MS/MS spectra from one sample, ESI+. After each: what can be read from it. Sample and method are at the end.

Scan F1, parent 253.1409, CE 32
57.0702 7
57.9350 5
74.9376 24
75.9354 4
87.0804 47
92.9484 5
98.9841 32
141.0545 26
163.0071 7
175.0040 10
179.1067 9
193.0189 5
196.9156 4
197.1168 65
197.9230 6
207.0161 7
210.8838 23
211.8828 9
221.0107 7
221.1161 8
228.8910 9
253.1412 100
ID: Ion formula probably C12H22NaO4+. This spectrum alone may not be enough to confirm it. (p = 0.72) The spectrum may be mixed. Retention 1046 s.
Peak assignments: 57.0702 = C4H9+; 87.0804 = C5H11O+; 141.0545 = C7H9O3+; 179.1067 = C11H15O2+; 197.1168 = C11H17O3+; 253.1412 = C12H22NaO4+ (precursor)

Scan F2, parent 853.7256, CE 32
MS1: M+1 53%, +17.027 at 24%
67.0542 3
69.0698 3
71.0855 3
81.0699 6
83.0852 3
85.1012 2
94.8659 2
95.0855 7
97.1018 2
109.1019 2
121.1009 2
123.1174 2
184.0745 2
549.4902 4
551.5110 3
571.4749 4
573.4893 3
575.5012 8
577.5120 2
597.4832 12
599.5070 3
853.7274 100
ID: Ion formula probably C53H98NaO6+. Likely class: Glycerolipids. (p = 0.89). Retention 1049 s.
Peak assignments: 67.0542 = C5H7+; 69.0698 = C5H9+; 71.0855 = C5H11+; 81.0699 = C6H9+; 83.0852 = C6H11+; 85.1012 = C6H13+; 95.0855 = C7H11+; 97.1018 = C7H13+; 109.1019 = C8H13+; 121.1009 = C9H13+; 123.1174 = C9H15+; 549.4902 = C35H65O4+; 573.4893 = C37H65O4+; 575.5012 = C35H68NaO4+; 853.7274 = C53H98NaO6+ (precursor)

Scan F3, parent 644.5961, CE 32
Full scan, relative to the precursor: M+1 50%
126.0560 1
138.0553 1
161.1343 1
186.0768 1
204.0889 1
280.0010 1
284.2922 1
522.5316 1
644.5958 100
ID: Ion formula C40H79NNaO3+; adduct and structure open. This ion alone may not settle the call. Retention 1049 s.

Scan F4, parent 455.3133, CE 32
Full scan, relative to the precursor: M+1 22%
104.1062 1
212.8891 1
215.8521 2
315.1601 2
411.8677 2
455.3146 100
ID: Ion formula C27H44NaO4+; adduct and structure open. A better scan would help confirm this. Retention 1047 s.

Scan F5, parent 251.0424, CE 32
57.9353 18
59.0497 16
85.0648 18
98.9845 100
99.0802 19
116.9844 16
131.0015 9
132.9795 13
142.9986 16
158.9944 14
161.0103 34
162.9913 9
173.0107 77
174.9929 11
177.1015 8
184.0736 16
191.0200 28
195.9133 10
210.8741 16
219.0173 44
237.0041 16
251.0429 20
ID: Mass differences fit CH4O to 219.0173. By mass alone: 99.0802 C6H11O+, 85.0648 C5H9O+, 59.0497 C3H7O+. The spectrum may be mixed. Retention 1046 s.

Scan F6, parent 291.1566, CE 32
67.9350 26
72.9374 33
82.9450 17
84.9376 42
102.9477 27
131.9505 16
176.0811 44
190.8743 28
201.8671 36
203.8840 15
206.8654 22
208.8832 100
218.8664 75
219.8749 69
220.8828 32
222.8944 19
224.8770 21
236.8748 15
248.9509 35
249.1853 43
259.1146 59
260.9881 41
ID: Likely inorganic or metal-containing ion. (p = 0.80) The spectrum may be mixed. Retention 1049 s.

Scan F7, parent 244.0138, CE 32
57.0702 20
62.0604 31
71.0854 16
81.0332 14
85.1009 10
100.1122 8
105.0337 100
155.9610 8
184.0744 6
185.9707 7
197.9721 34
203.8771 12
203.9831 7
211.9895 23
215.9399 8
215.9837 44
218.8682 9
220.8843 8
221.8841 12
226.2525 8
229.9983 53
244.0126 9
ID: Mass differences fit C2H4 to 215.9837, C2H6O to 197.9721. By mass alone: 62.0604 C2H8NO+. The spectrum may be mixed. Retention 1046 s.

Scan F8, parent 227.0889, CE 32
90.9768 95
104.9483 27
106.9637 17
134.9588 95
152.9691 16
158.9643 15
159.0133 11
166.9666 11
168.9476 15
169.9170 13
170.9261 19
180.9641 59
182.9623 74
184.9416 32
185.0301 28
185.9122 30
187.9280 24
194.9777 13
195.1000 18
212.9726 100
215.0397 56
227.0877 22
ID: Likely inorganic or metal-containing ion. (p = 0.80) The spectrum may be mixed. Retention 1046 s.

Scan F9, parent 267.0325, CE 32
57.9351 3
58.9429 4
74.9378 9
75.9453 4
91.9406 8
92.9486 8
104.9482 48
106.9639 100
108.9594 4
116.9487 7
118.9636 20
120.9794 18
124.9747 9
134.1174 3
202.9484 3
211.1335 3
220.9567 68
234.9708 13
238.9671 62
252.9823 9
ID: Likely inorganic or metal-containing ion. (p = 0.80) The spectrum may be mixed. Retention 1049 s.

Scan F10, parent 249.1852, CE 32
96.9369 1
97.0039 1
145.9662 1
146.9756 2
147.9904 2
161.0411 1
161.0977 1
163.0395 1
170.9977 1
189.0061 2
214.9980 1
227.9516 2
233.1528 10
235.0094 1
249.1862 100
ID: Ion formula C16H25O2+; adduct and structure open. A better scan would help confirm this. The spectrum may be mixed. Retention 1049 s.

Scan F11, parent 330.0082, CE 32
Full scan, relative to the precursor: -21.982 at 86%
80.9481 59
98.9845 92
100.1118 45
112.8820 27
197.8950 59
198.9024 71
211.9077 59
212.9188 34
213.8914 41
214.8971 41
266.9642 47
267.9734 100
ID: Likely inorganic or metal-containing ion. (p = 0.80). Retention 1045 s.

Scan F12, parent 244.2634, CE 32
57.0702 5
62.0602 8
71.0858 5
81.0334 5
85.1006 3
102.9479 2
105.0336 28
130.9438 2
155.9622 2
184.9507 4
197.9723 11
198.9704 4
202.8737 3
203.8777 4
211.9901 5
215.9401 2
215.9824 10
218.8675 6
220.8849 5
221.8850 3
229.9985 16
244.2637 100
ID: Likely formula C15H33NO ([M+H]+, ion C15H34NO+). The spectrum may be mixed. Retention 1047 s.

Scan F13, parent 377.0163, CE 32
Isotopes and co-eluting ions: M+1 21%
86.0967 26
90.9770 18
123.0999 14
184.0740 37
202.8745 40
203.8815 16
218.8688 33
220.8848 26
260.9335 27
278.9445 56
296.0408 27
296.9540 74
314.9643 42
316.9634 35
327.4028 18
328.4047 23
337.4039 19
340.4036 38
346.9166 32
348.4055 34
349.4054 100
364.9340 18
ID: Likely inorganic or metal-containing ion. (p = 0.80). Retention 1046 s.

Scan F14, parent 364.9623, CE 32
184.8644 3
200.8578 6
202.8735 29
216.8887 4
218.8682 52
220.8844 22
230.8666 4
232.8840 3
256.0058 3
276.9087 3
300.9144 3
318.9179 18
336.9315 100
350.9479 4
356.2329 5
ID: Likely inorganic or metal-containing ion. (p = 0.80) The spectrum may be mixed. Retention 1048 s.

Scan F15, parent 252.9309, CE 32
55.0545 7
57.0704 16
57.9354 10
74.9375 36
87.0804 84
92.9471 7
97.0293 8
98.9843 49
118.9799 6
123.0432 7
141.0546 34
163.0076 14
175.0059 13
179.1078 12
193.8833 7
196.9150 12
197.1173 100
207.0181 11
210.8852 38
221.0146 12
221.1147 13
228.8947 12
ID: Mass differences fit C3H6 to 210.8852. The spectrum may be mixed. Retention 1048 s.

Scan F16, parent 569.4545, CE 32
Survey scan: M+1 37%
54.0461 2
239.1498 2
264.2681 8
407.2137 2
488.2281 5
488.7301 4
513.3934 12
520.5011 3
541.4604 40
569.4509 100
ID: Mass differences fit CO to 541.4604, C4H8 to 513.3934. Retention 1047 s.

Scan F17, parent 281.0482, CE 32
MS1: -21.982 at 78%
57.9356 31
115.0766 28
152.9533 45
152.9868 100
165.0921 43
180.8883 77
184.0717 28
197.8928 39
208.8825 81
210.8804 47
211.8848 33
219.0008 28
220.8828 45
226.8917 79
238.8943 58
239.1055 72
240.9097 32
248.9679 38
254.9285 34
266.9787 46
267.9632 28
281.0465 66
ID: Likely inorganic or metal-containing ion. (p = 0.80). Retention 1047 s.

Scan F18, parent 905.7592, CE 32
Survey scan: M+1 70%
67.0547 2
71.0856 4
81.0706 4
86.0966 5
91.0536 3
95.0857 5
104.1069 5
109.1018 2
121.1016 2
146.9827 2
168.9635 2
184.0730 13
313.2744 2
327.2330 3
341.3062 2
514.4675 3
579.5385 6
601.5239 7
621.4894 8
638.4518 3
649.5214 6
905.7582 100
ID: By mass alone: 121.1016 C9H13+, 109.1018 C8H13+, 104.1069 C5H14NO+, 95.0857 C7H11+, 86.0966 C5H12N+, 71.0856 C5H11+, 67.0547 C5H7+. Retention 1046 s.

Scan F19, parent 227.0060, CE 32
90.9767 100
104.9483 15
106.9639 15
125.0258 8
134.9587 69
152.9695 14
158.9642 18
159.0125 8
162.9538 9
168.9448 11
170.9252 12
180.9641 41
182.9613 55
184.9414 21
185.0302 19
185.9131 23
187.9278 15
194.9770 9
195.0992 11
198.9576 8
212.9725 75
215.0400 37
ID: Likely inorganic or metal-containing ion. (p = 0.80) The spectrum may be mixed. Retention 1048 s.

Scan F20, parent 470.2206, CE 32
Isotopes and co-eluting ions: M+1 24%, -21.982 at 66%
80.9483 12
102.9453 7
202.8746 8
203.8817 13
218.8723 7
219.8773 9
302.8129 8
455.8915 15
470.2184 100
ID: Ion formula C30H29N3NaO+; adduct and structure open. This ion alone may not settle the call. Retention 1045 s.

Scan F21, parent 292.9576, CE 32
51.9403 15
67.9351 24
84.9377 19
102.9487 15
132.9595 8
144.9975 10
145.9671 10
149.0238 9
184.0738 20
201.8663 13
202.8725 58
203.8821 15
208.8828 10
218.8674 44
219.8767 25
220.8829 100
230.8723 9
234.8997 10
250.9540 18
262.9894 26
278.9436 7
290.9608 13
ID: Likely inorganic or metal-containing ion. (p = 0.80). Retention 1047 s.

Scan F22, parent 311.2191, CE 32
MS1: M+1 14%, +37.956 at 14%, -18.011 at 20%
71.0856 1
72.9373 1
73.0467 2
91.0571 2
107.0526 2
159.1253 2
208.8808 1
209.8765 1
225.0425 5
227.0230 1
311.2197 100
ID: Likely magnesium adduct ion: MgC18H32ONa+. (p = 0.97). Retention 1046 s.

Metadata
Organism or sample type: Homo sapiens
Mass spectrometer: Thermo Q Exactive HF-X Orbitrap
Study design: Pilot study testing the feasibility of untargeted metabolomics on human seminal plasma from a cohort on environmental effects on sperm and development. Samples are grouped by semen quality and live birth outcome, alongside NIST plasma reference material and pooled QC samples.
Clinical group: normal semen quality
Birth outcome: Live birth
Material: seminal plasma
Sample: seminal quality: NSQ
Dataset: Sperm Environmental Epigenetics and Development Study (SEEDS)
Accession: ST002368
